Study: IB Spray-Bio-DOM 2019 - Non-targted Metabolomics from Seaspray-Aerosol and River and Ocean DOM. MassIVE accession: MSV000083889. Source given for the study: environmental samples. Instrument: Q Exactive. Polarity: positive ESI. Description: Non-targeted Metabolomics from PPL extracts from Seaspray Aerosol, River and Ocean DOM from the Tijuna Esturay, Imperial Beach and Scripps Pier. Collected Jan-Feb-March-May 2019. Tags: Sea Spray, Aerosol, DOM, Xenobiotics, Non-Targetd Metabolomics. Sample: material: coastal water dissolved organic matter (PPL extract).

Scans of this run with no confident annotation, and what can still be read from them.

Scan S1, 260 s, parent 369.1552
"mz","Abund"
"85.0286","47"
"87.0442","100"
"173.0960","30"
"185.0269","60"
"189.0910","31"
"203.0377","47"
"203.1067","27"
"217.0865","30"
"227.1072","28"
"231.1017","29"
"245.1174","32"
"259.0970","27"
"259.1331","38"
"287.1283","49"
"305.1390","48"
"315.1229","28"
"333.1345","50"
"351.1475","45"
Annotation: Likely calcium adduct ion: CaC12H29N2O8+.

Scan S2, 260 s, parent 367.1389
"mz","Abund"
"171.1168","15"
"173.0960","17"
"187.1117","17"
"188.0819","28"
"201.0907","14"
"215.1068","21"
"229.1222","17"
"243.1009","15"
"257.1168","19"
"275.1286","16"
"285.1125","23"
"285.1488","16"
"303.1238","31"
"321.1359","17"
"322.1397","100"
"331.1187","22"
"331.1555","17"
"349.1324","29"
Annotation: Neutral losses: 2 H2O to 331.1187, CH2O2 + H2O to 303.1238. Main product ions: 331.1187 C18H19O6+, 303.1238 C17H19O5+, 285.1125 C17H17O4+, 257.1168 C16H17O3+, 215.1068 C14H15O2+, 187.1117 C13H15O+. Ion C18H23O8+, likely [M+H]+ of C18H22O8; structure open.

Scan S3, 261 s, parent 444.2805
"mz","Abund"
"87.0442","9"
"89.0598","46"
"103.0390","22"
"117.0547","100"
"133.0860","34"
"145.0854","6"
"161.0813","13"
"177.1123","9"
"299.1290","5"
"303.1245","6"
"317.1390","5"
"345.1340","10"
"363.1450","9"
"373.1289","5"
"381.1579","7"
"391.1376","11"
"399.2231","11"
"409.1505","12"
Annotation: Neutral losses: C2H7N to 399.2231. Ion C19H42NO10+, likely [M+NH4]+ of C19H38O10; structure open. This scan alone may not settle the call.

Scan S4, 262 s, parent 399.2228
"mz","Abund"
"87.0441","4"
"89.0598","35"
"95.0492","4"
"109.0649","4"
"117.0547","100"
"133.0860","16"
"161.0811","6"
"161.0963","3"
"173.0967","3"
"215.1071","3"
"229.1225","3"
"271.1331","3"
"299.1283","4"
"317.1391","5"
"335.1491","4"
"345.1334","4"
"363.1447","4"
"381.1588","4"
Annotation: [M+H]+ of C17H34O10; a weak lead is COC(=O)COCCOCCOCCOCCOCCOCCOCCO or something close to it.
Chance of each structure for C17H34O10 [M+H]+: COC(=O)COCCOCCOCCOCCOCCOCCOCCO: 0.35; O=C(O)CCOCCOCCOCCOCCOCCOCCOCCO: 0.05; none of these: 0.60

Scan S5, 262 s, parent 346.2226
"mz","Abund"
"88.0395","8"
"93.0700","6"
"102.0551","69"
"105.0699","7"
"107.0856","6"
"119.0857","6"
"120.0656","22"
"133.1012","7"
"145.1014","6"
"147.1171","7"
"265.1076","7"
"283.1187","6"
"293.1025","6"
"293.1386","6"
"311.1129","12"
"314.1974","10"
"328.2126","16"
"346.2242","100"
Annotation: Neutral losses: H2O to 328.2126, CH4O to 314.1974. Main product ions: 120.0656 C4H10NO3+, 102.0551 C4H8NO2+. Ion C17H32NO6+, likely [M+H]+ of C17H31NO6; structure open.
Chance of each structure for C17H31NO6 [M+H]+: CC(O)C(NC(=O)CCCCCCCCCCCC(=O)O)C(=O)O: 0.18; none of these: 0.82

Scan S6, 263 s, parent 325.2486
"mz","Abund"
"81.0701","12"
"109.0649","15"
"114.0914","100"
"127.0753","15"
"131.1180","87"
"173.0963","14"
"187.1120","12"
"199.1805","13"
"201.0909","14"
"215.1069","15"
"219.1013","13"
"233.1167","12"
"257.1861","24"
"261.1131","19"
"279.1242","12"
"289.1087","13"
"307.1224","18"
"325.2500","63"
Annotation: Neutral losses: C5H8 to 257.1861. Assigned ions: 131.1180 C6H15N2O+, 114.0914 C6H12NO+. Best ion formula, uncertain: C18H33N2O3+.

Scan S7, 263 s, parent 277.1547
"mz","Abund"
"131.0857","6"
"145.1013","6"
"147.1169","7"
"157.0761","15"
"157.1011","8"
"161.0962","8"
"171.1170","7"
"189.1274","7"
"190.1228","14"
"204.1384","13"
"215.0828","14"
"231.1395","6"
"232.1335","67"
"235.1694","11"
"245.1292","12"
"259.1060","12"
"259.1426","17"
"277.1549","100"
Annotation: Neutral losses: CH4O to 245.1292, CH3NO to 232.1335. Ion formula C15H21N2O3+; adduct and structure open. This scan alone may not settle the call.

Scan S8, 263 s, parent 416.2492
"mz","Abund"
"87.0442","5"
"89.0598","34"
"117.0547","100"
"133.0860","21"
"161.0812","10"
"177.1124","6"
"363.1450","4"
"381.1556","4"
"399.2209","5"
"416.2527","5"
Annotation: Fragment formulas: 177.1124 C8H17O4+, 161.0812 C7H13O4+, 133.0860 C6H13O3+, 117.0547 C5H9O3+, 89.0598 C4H9O2+, 87.0442 C4H7O2+. [M+NH4]+ of C17H34O10; a weak lead is COC(=O)COCCOCCOCCOCCOCCOCCOCCO or something close to it. Class: Carboxylic acids and derivatives.
Chance of each structure for C17H34O10 [M+NH4]+: COC(=O)COCCOCCOCCOCCOCCOCCOCCO: 0.38; none of these: 0.62

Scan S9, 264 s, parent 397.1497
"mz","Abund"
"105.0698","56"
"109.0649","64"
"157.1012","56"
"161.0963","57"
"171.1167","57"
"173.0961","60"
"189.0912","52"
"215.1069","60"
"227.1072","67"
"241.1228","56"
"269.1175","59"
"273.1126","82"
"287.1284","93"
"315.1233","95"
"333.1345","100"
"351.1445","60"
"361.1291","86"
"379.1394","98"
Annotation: Neutral losses: H2O to 379.1394, 2 H2O to 361.1291, CH2O2 to 351.1445, CH2O2 + H2O to 333.1345. Main product ions: 379.1394 C19H23O8+, 361.1291 C19H21O7+, 315.1233 C18H19O5+, 287.1284 C17H19O4+. Ion C19H25O9+, likely [M+H]+ of C19H24O9; structure open.

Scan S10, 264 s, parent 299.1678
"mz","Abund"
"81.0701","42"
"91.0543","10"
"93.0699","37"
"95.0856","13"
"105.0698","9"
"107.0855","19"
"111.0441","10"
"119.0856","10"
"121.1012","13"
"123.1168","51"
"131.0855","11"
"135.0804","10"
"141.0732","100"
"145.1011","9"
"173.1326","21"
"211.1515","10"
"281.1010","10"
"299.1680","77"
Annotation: Candidate ion formulas, none certain: C16H27O3S+, score 0.88. If C16H27O3S+: fragments: 173.1326 C13H17+, 141.0732 C8H13S+, 123.1168 C9H15+, 107.0855 C8H11+, 93.0699 C7H9+, 81.0701 C6H9+. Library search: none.

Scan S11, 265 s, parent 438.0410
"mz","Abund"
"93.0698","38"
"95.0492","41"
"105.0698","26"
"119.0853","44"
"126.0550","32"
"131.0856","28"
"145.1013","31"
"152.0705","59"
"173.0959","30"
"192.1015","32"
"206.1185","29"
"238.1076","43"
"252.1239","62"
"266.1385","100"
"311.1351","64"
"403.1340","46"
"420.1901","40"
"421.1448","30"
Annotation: Small ions: 173.0959 C12H13O+, 152.0705 C8H10NO2+, 145.1013 C11H13+, 131.0856 C10H11+, 126.0550 C6H8NO2+, 119.0853 C9H11+, 95.0492 C6H7O+, 93.0698 C7H9+. No formula scored well. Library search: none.

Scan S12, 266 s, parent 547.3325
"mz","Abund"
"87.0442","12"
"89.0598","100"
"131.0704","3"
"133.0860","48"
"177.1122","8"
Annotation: Assigned ions: 177.1122 C8H17O4+, 133.0860 C6H13O3+, 89.0598 C4H9O2+, 87.0442 C4H7O2+. Likely dodecaethylene glycol, OCCOCCOCCOCCOCCOCCOCCOCCOCCOCCOCCOCCO (C24H50O13, [M+H]+).
Chance of each structure for C24H50O13 [M+H]+: dodecaethylene glycol, OCCOCCOCCOCCOCCOCCOCCOCCOCCOCCOCCOCCO: 0.84; none of these: 0.16

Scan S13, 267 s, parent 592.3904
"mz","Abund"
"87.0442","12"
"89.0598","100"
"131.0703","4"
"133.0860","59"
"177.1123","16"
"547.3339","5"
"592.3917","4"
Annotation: Main product ions: 177.1123 C8H17O4+, 133.0860 C6H13O3+, 89.0598 C4H9O2+. Ion C26H58NO13+, likely [M+NH4]+ of C26H54O13; structure open. Class: Organooxygen compounds.
Chance of each structure for C26H54O13 [M+NH4]+: CCOCCOCCOCCOCCOCCOCCOCCOCCOCCOCCOCCOCCO: 0.43; OCCOCCOCCOCCOCCOCCCCOCCOCCOCCOCCOCCOCCO: 0.05; none of these: 0.52

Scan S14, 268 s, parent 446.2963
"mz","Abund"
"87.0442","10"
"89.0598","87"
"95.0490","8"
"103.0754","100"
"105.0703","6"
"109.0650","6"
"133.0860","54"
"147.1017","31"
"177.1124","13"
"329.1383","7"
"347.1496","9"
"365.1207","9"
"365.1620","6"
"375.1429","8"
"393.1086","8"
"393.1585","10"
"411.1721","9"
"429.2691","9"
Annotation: [M+NH4]+ of C19H40O10; best candidate, uncertain: nonaethylene glycol monomethyl ether, COCCOCCOCCOCCOCCOCCOCCOCCOCCO. This scan alone may not settle the call.
Chance of each structure for C19H40O10 [M+NH4]+: nonaethylene glycol monomethyl ether, COCCOCCOCCOCCOCCOCCOCCOCCOCCO: 0.69; none of these: 0.31

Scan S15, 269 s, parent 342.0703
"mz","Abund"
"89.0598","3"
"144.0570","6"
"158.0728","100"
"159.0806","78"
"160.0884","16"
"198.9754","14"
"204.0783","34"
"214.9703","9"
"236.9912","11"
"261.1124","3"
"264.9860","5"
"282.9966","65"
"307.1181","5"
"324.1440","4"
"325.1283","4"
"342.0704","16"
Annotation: Neutral losses: C3H9N to 282.9966. Fragments: 282.9966 C12H12BrO3+, 198.9754 C8H8BrO+, 159.0806 C11H11O+. Best ion formula, uncertain: C15H21BrNO3+.
